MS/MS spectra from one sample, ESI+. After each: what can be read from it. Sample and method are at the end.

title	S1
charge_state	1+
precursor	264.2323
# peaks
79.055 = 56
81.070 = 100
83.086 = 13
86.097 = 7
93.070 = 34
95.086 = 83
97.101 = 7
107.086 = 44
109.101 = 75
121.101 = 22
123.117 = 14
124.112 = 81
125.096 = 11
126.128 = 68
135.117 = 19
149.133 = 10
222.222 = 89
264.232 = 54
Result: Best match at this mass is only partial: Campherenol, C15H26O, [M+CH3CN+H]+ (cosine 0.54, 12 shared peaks). By mass alone: 149.133 C11H17+, 135.117 C10H15+, 126.128 C8H16N+, 125.096 C8H13O+, 124.112 C8H14N+, 123.117 C9H15+, 121.101 C9H13+, 109.101 C8H13+, 107.086 C8H11+, 97.101 C7H13+, 95.086 C7H11+, 93.070 C7H9+, 86.097 C5H12N+, 83.086 C6H11+, 81.070 C6H9+, 79.055 C6H7+. Retention 10.1 min.

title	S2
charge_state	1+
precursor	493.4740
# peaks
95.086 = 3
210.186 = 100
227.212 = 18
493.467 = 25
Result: Not annotated. Retention 12.8 min.

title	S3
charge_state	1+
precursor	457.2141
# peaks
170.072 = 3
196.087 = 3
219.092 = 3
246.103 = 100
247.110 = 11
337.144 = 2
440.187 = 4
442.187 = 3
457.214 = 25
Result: No annotation. Retention 11.9 min.

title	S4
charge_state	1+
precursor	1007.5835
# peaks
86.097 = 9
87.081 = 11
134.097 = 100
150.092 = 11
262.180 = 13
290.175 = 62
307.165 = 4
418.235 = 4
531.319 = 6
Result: By mass alone: 150.092 C9H12NO+, 134.097 C9H12N+, 87.081 C5H11O+, 86.097 C5H12N+. Retention 9.5 min.

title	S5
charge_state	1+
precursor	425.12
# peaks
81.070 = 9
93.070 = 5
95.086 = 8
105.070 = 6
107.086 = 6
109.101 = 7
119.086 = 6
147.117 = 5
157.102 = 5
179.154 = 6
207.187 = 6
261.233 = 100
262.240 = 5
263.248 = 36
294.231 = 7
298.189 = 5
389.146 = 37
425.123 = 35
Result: By mass alone: 147.117 C11H15+, 119.086 C9H11+, 109.101 C8H13+, 107.086 C8H11+, 105.070 C8H9+, 95.086 C7H11+, 93.070 C7H9+, 81.070 C6H9+. Retention 9.2 min.

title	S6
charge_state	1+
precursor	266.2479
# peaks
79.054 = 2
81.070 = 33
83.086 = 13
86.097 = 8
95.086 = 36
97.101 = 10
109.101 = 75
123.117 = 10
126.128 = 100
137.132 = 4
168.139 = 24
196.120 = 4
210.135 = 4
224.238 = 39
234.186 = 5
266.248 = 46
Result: By mass alone: 168.139 C10H18NO+, 126.128 C8H16N+, 123.117 C9H15+, 109.101 C8H13+, 97.101 C7H13+, 95.086 C7H11+, 86.097 C5H12N+, 83.086 C6H11+, 81.070 C6H9+. Retention 10.5 min.

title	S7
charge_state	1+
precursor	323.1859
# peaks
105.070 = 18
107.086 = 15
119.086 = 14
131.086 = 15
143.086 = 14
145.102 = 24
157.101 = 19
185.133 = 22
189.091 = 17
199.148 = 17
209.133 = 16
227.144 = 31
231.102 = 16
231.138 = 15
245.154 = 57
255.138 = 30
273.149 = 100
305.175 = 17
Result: By mass alone: 157.101 C12H13+, 143.086 C11H11+, 131.086 C10H11+, 119.086 C9H11+, 107.086 C8H11+, 105.070 C8H9+. Retention 13.3 min.

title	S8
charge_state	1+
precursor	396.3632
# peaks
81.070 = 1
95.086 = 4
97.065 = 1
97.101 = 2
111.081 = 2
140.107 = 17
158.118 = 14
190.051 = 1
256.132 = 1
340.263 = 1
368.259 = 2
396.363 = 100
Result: By mass alone: 158.118 C8H16NO2+, 140.107 C8H14NO+, 111.081 C7H11O+, 97.101 C7H13+, 95.086 C7H11+. Retention 11.3 min.

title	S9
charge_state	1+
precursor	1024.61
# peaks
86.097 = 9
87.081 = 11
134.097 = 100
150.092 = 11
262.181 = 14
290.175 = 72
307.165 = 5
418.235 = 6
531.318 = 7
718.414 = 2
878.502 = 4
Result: By mass alone: 150.092 C9H12NO+, 134.097 C9H12N+, 87.081 C5H11O+, 86.097 C5H12N+. Retention 9.5 min.

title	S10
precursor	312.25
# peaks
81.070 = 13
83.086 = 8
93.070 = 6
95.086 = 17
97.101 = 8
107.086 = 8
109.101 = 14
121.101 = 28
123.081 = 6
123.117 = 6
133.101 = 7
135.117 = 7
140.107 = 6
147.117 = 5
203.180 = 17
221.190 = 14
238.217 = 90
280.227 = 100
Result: By mass alone: 109.101 C8H13+, 107.086 C8H11+, 97.101 C7H13+, 95.086 C7H11+, 93.070 C7H9+, 83.086 C6H11+, 81.070 C6H9+. Retention 10.1 min.

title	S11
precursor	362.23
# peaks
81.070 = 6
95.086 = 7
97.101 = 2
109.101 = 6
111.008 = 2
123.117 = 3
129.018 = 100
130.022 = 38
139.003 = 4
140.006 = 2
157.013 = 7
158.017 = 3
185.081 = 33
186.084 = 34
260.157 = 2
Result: By mass alone: 157.013 C6H5O5+, 129.018 C5H5O4+, 109.101 C8H13+, 95.086 C7H11+, 81.070 C6H9+. Retention 10.6 min.

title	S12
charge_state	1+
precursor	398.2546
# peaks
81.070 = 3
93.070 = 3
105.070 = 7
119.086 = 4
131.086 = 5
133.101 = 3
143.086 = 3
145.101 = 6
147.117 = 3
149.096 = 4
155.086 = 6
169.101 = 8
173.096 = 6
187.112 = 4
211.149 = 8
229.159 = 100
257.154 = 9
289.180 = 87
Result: By mass alone: 169.101 C13H13+, 155.086 C12H11+, 145.101 C11H13+, 131.086 C10H11+, 105.070 C8H9+. Retention 9.7 min.

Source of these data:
Source given for the study: environmental samples
MS platform: Q Exactive
Material: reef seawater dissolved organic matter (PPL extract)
Extract: solid-phase extraction (PPL)
Setting: coral reef, Moorea
Study: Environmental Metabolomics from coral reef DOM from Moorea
